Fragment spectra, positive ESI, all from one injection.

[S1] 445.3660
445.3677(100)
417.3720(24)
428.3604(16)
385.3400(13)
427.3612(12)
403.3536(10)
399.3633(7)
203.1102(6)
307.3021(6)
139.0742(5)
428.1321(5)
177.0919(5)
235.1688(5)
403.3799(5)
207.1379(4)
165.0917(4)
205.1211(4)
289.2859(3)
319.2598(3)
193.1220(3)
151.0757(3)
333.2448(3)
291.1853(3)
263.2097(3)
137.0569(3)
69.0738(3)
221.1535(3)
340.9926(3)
Mass differences fit CO to 417.3720, CH2O2 to 399.3633. Composition C29H49O3+; not identified further. This scan alone may not settle the call. Elutes at 5.0 min.

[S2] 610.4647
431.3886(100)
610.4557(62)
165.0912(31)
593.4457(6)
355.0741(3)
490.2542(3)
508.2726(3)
Ranked ion formulas (unconfirmed): C35H64NO7+ (59% of fragment height). Elutes at 5.0 min.

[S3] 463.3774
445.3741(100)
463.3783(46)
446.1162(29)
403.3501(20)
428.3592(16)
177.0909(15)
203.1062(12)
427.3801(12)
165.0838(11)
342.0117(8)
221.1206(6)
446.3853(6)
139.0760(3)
Composition C29H51O4+; not identified further. This scan alone may not settle the call. Much of the strong signal is not assigned to this ion. Elutes at 5.1 min.

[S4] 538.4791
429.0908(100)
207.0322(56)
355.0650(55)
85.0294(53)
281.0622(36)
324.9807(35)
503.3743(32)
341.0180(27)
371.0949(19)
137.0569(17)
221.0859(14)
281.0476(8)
Reads as siloxane background ion. This scan alone may not settle the call. Elutes at 5.1 min.

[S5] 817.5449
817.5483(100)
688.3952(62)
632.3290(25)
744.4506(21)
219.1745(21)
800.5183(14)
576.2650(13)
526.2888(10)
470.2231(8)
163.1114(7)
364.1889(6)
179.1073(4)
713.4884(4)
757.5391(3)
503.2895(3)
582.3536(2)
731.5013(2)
Mass differences fit NH3 to 800.5183. Ion formula probably C48H73N4O7+. This scan alone may not settle the call. Elutes at 5.1 min.

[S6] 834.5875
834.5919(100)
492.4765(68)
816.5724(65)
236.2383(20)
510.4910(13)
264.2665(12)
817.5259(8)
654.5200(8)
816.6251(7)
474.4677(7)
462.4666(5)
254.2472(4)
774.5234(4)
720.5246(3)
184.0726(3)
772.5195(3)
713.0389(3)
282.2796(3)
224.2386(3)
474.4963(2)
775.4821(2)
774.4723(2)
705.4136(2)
Fragments: 510.4910 C32H64NO3+, 492.4765 C32H62NO2+, 474.4677 C32H60NO+, 462.4666 C31H60NO+, 254.2472 C16H32NO+, 236.2383 C16H30N+. A weak lead: Hex2Cer 32:1;O2, C44H83NO13, [M+H]+. Elutes at 5.2 min.

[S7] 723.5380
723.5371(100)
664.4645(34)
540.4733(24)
Mass differences fit C3H9N to 664.4645. Main product ions: 664.4645 C36H68NNaO6P+, 540.4733 C34H63NNaO2+. A weak lead: SM 34:2;O2, C39H77N2O6P, [M+Na]+. Elutes at 5.3 min.

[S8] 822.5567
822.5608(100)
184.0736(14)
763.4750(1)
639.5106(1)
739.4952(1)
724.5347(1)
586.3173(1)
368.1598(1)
Assigned ions: 586.3173 C29H49NO9P+, 184.0736 C5H15NO4P+. A weak lead: PC 38:6;O, C46H80NO9P, [M+H]+. Elutes at 5.4 min.

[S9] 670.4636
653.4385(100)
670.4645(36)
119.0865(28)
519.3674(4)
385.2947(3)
Mass differences fit NH3 to 653.4385. Fragment formulas: 653.4385 C40H61O7+, 519.3674 C31H51O6+, 119.0865 C9H11+. Ion C40H64NO7+, likely [M+NH4]+ of C40H60O7; structure open. Elutes at 5.4 min.
Ranked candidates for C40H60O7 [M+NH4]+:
  CCCCCCCCCCCCCCCCCC(=O)OCC(O)C1OC(c2ccc(C)cc2)OC2COC(c3ccc(C)cc3)OC21 0.30
  CCCCCCCCCCCCCCCCCC(=O)OCC(O)C1OC(c2ccc(C)c(C)c2)OC2COC(c3ccccc3)OC21 (in silico) 0.03
  CCCCCCCCCCCCCCCC(=O)OCC(O)C1OC(c2ccc(CC)cc2)OC2COC(c3ccc(CC)cc3)OC21 (in silico) 0.03
  none of these 0.64

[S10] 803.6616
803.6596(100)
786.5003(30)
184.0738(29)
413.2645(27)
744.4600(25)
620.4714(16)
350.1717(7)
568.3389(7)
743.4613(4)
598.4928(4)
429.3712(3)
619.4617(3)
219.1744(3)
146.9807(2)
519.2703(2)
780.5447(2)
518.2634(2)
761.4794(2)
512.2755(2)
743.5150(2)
Assigned ions: 350.1717 C15H29NO6P+, 219.1744 C15H23O+, 184.0738 C5H15NO4P+. Ion formula probably C45H92N2O7P+. Elutes at 5.5 min.

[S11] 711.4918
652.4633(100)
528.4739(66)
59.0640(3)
Ion formula probably C42H67N2O7+. This ion alone may not settle the call. Elutes at 5.5 min.

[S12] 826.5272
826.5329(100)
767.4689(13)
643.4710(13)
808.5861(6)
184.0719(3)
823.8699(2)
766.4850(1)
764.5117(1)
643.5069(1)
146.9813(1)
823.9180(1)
Ion formula probably C46H78NNaO8P+. This scan alone may not settle the call. Elutes at 5.5 min.

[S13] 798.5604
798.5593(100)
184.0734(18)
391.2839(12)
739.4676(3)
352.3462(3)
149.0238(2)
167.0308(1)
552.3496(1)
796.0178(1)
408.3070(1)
Fragments: 391.2839 C24H39O4+, 184.0734 C5H15NO4P+, 149.0238 C8H5O3+. Likely the lipid PC 36:4;O (C44H80NO9P, [M+H]+). Elutes at 5.5 min.

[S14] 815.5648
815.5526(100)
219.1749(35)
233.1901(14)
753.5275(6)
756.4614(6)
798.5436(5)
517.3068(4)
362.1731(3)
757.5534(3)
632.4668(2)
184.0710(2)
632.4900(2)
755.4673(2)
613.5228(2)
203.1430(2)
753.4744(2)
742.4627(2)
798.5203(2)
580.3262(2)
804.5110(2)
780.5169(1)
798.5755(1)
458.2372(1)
Mass differences fit NH3 to 798.5436. Peaks explained: 233.1901 C16H25O+, 219.1749 C15H23O+. Ion formula probably C49H75N4O6+. Elutes at 5.6 min.

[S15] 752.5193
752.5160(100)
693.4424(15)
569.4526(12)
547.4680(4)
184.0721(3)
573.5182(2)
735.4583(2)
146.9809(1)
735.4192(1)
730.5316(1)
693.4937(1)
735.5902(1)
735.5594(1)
Fragment formulas: 693.4424 C37H67NaO8P+, 547.4680 C33H64NaO4+, 146.9809 C2H5NaO4P+. Ion C40H76NNaO8P+, likely [M+Na]+ of C40H76NO8P; structure open. Class: Glycerophospholipids. Elutes at 5.7 min.

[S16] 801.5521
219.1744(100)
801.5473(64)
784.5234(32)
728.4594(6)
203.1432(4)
Tentatively Irganox 3114, CC(C)(C)c1cc(Cn2c(=O)n(Cc3cc(C(C)(C)C)c(O)c(C(C)(C)C)c3)c(=O)n(Cc3cc(C(C)(C)C)c(O)c(C(C)(C)C)c3)c2=O)cc(C(C)(C)C)c1O (C48H69N3O6, [M+NH4]+). Class: Benzene and substituted derivatives. Elutes at 5.7 min.
Ranked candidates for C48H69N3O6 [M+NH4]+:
  Irganox 3114, CC(C)(C)c1cc(Cn2c(=O)n(Cc3cc(C(C)(C)C)c(O)c(C(C)(C)C)c3)c(=O)n(Cc3cc(C(C)(C)C)c(O)c(C(C)(C)C)c3)c2=O)cc(C(C)(C)C)c1O 0.66
  none of these 0.34

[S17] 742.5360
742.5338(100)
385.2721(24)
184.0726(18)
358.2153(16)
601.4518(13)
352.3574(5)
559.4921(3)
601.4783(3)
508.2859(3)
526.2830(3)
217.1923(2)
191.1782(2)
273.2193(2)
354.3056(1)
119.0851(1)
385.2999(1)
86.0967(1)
Assigned ions: 601.4783 C38H66O3P+, 352.3574 C23H46NO+, 184.0726 C5H15NO4P+. Ion formula probably C41H77NO8P+. Class: Glycerophospholipids. Elutes at 5.7 min.

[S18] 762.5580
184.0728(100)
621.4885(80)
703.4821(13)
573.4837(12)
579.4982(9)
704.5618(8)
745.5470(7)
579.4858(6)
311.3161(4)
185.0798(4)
Peaks explained: 704.5618 C39H79NO7P+, 621.4885 C34H70O7P+, 579.4982 C36H67O5+, 184.0728 C5H15NO4P+. A weak lead: PS O-35:1, C41H80NO9P, [M+H]+. Elutes at 5.7 min.

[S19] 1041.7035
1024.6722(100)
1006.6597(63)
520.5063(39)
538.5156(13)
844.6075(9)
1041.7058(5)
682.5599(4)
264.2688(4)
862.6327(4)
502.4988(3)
Main product ions: 1024.6722 C52H98NO18+, 682.5599 C40H76NO7+. Ion C52H101N2O18+, likely [M+NH4]+ of C52H97NO18; structure open. Elutes at 5.7 min.

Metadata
Sample origin: Homo sapiens
Material: plasma
Clinical group: metabolic syndrome
Time: visit 3
Project: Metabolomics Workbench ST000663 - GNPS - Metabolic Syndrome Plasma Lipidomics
